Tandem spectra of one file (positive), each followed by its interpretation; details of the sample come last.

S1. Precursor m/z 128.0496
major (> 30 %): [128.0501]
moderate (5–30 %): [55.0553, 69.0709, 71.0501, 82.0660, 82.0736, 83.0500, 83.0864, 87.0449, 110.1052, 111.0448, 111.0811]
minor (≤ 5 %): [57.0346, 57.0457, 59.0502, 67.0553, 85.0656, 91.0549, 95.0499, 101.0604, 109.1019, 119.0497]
Ion formula probably C9H6N+. This spectrum alone may not be enough to confirm it. RT = 663 s

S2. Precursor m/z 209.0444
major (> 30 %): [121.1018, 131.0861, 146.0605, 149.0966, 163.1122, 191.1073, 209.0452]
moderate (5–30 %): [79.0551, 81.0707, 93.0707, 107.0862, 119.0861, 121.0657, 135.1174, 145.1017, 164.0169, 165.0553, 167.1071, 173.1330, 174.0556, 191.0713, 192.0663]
Ion formula probably C10H9O5+. This ion alone may not settle the call. Much of the strong signal is not assigned to this ion. RT = 664 s

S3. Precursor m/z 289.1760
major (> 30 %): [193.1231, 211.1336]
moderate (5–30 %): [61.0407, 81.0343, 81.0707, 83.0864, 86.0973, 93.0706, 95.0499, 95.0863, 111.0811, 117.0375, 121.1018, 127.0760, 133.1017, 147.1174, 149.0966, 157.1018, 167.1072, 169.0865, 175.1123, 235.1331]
Ion formula probably C13H25N2O5+. This ion alone may not settle the call. RT = 665 s.
Peak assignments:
m/z 81.0343 C5H5O+
m/z 81.0707 C6H9+
m/z 83.0864 C6H11+
m/z 86.0973 C5H12N+
m/z 93.0706 C7H9+
m/z 95.0499 C6H7O+
m/z 95.0863 C7H11+
m/z 111.0811 C7H11O+
m/z 121.1018 C9H13+
m/z 127.0760 C7H11O2+
m/z 133.1017 C10H13+
m/z 147.1174 C11H15+
m/z 149.0966 C10H13O+
m/z 157.1018 C12H13+
m/z 167.1072 C10H15O2+
m/z 169.0865 C9H13O3+
m/z 175.1123 C12H15O+
m/z 193.1231 C12H17O2+ (loss of CH8N2O3)
m/z 211.1336 C12H19O3+ (loss of CH6N2O2)

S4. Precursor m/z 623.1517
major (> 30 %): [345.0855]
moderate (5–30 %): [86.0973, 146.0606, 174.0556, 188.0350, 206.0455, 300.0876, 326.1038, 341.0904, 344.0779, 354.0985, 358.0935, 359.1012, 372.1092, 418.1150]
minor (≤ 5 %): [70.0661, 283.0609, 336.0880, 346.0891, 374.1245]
Ion formula probably C30H27N2O13+. RT = 666 s.
Candidates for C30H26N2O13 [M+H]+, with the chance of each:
Calcein, O=C(O)CN(CC(=O)O)Cc1cc2c(cc1O)Oc1cc(O)c(CN(CC(=O)O)CC(=O)O)cc1C21OC(=O)c2ccccc21 (0.24)
other (0.76)
Peak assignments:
m/z 70.0661 C4H8N+
m/z 86.0973 C5H12N+
m/z 146.0606 C9H8NO+
m/z 174.0556 C10H8NO2+
m/z 188.0350 C10H6NO3+
m/z 206.0455 C10H8NO4+
m/z 283.0609 C16H11O5+
m/z 300.0876 C16H14NO5+
m/z 326.1038 C18H16NO5+
m/z 336.0880 C19H14NO5+
m/z 341.0904 C15H17O9+
m/z 344.0779 C17H14NO7+
m/z 345.0855 C17H15NO7+•
m/z 354.0985 C19H16NO6+
m/z 358.0935 C18H16NO7+
m/z 372.1092 C19H18NO7+
m/z 374.1245 C19H20NO7+
m/z 418.1150 C20H20NO9+

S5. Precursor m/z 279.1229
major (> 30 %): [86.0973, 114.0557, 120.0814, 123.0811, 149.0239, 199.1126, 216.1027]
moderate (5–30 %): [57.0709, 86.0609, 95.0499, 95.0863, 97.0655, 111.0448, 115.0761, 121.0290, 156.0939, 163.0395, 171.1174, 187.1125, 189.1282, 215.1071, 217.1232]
Precursor loses CH2O2 + H2O to 215.1071. Fragments with one fitting formula: 171.1174 C13H15+, 120.0814 C8H10N+, 115.0761 C6H11O2+, 114.0557 C5H8NO2+, 111.0448 C6H7O2+, 97.0655 C6H9O+, 95.0863 C7H11+, 95.0499 C6H7O+, 86.0973 C5H12N+, 86.0609 C4H8NO+, 57.0709 C4H9+. No confident formula. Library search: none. RT = 667 s

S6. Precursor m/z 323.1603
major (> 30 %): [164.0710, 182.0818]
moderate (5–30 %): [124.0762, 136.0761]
Ion formula probably C16H23N2O5+. RT = 667 s.
Peak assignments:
m/z 124.0762 C7H10NO+
m/z 136.0761 C8H10NO+
m/z 164.0710 C9H10NO2+
m/z 182.0818 C9H12NO3+

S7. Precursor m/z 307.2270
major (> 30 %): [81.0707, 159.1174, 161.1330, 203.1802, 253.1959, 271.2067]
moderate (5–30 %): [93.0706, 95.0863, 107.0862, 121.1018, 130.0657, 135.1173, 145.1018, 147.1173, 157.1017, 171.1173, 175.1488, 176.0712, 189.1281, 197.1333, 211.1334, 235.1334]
Precursor loses 2 H2O to 271.2067, 3 H2O to 253.1959. Fragments with one fitting formula: 161.1330 C12H17+, 159.1174 C12H15+, 147.1173 C11H15+, 145.1018 C11H13+, 135.1173 C10H15+, 121.1018 C9H13+, 107.0862 C8H11+, 95.0863 C7H11+, 93.0706 C7H9+, 81.0707 C6H9+. No confident formula. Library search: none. RT = 668 s

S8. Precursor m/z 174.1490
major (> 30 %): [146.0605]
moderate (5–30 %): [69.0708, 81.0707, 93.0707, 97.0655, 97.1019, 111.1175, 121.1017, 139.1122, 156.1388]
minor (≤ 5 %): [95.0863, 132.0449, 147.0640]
Ion formula probably C9H20NO2+. Much of the strong signal is not assigned to this ion. RT = 668 s

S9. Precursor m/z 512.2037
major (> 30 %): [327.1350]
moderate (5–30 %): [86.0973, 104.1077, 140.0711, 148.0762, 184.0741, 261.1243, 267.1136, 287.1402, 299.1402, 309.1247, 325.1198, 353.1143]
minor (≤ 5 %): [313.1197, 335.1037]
Ion formula probably C26H30N3O8+. RT = 668 s.
Peak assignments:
m/z 86.0973 C5H12N+
m/z 104.1077 C5H14NO+
m/z 140.0711 C7H10NO2+
m/z 148.0762 C9H10NO+
m/z 261.1243 C14H17N2O3+
m/z 267.1136 C16H15N2O2+
m/z 287.1402 C16H19N2O3+
m/z 299.1402 C17H19N2O3+
m/z 309.1247 C18H17N2O3+
m/z 313.1197 C17H17N2O4+
m/z 325.1198 C18H17N2O4+
m/z 327.1350 C18H19N2O4+
m/z 335.1037 C19H15N2O4+
m/z 353.1143 C19H17N2O5+

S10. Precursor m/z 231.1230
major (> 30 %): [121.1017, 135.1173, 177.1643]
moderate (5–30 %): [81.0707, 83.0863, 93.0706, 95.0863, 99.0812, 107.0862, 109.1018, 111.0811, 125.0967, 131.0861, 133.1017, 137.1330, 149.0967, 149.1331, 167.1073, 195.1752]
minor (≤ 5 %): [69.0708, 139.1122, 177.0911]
Ion formula probably C11H19O5+. RT = 668 s.
Peak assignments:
m/z 69.0708 C5H9+
m/z 81.0707 C6H9+
m/z 83.0863 C6H11+
m/z 93.0706 C7H9+
m/z 95.0863 C7H11+
m/z 99.0812 C6H11O+
m/z 107.0862 C8H11+
m/z 109.1018 C8H13+
m/z 111.0811 C7H11O+
m/z 121.1017 C9H13+
m/z 125.0967 C8H13O+
m/z 131.0861 C10H11+
m/z 133.1017 C10H13+ (loss of CH6O5)
m/z 135.1173 C10H15+ (loss of CH4O5)
m/z 139.1122 C9H15O+ (loss of C2H4O4)
m/z 149.0967 C10H13O+ (loss of CH6O4)
m/z 167.1073 C10H15O2+ (loss of CH2O2 + H2O)
m/z 177.0911 C11H13O2+ (loss of 3 H2O)

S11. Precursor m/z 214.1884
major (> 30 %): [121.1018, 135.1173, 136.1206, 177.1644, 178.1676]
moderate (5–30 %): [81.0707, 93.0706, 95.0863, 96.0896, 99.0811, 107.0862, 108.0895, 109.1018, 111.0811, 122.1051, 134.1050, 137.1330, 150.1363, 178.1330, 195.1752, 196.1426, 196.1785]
Composition C13H25O2+; not identified further. The selected precursor is its M+1 isotope peak. RT = 669 s

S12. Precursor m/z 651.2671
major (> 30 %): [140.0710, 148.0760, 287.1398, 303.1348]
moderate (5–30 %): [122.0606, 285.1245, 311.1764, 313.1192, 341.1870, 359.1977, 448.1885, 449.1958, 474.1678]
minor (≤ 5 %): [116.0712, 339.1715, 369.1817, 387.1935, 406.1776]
Likely formula C33H38N4O10 ([M+H]+, ion C33H39N4O10+). RT = 671 s.
Peak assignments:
m/z 116.0712 C5H10NO2+
m/z 122.0606 C7H8NO+
m/z 140.0710 C7H10NO2+
m/z 148.0760 C9H10NO+
m/z 285.1245 C16H17N2O3+
m/z 287.1398 C16H19N2O3+
m/z 303.1348 C16H19N2O4+
m/z 311.1764 C19H23N2O2+
m/z 313.1192 C17H17N2O4+
m/z 339.1715 C20H23N2O3+
m/z 341.1870 C20H25N2O3+
m/z 359.1977 C20H27N2O4+
m/z 369.1817 C21H25N2O4+
m/z 387.1935 C21H27N2O5+
m/z 406.1776 C23H24N3O4+
m/z 448.1885 C25H26N3O5+
m/z 449.1958 C22H29N2O8+
m/z 474.1678 C26H24N3O6+

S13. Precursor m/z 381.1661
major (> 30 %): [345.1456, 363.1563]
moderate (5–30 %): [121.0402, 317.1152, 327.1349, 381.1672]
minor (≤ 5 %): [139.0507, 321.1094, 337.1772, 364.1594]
Precursor loses H2O to 363.1563, 2 H2O to 345.1456, 3 H2O to 327.1349. Formula candidates: C18H25N2O7+, score 0.82. If right, neutral C18H24N2O7, [M+H]+. Assuming C18H25N2O7+: assigned ions: 363.1563 C18H23N2O6+, 345.1456 C18H21N2O5+, 337.1772 C17H25N2O5+, 327.1349 C18H19N2O4+, 321.1094 C15H17N2O6+, 317.1152 C16H17N2O5+, 139.0507 C6H7N2O2+, 121.0402 C6H5N2O+. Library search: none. RT = 671 s

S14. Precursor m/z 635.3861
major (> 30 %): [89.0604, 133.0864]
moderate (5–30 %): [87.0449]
[M+H]+ of C28H58O15, probably HO-PEG14-OH, OCCOCCOCCOCCOCCOCCOCCOCCOCCOCCOCCOCCOCCOCCO. RT = 671 s.
Candidates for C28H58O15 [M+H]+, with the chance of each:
HO-PEG14-OH, OCCOCCOCCOCCOCCOCCOCCOCCOCCOCCOCCOCCOCCOCCO (0.83)
other (0.17)
Peak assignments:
m/z 87.0449 C4H7O2+
m/z 89.0604 C4H9O2+ from *CCOCCO
m/z 133.0864 C6H13O3+ from *CCOCCOCCO

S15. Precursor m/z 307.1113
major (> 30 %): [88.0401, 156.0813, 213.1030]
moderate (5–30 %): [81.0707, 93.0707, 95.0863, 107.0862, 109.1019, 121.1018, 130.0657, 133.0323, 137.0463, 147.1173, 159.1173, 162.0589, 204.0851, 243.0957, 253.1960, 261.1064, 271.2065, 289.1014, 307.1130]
Ion formula probably C15H19N2O3S+. RT = 672 s.
Peak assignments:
m/z 81.0707 C6H9+
m/z 88.0401 C3H6NO2+
m/z 93.0707 C7H9+
m/z 95.0863 C7H11+
m/z 107.0862 C8H11+
m/z 109.1019 C8H13+
m/z 121.1018 C9H13+
m/z 130.0657 C9H8N+
m/z 133.0323 C5H9O2S+
m/z 147.1173 C11H15+
m/z 156.0813 C11H10N+
m/z 159.1173 C12H15+
m/z 162.0589 C6H12NO2S+
m/z 204.0851 C12H14NS+
m/z 213.1030 C13H13N2O+ (loss of C2H6O2S)
m/z 243.0957 C14H15N2S+ (loss of CH2O2 + H2O)
m/z 261.1064 C14H17N2OS+ (loss of CH2O2)
m/z 289.1014 C15H17N2O2S+ (loss of H2O)
m/z 307.1130 C15H19N2O3S+ (precursor)

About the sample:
Species: Mus musculus
MS platform: Q-Exactive
Study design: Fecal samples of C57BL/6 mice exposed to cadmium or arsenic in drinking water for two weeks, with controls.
Sample: method: nanoLC Q-Exactive positive DDA; strain: C57BL/6; medium: drinking water; time: 2 weeks exposure; material: feces
Dataset: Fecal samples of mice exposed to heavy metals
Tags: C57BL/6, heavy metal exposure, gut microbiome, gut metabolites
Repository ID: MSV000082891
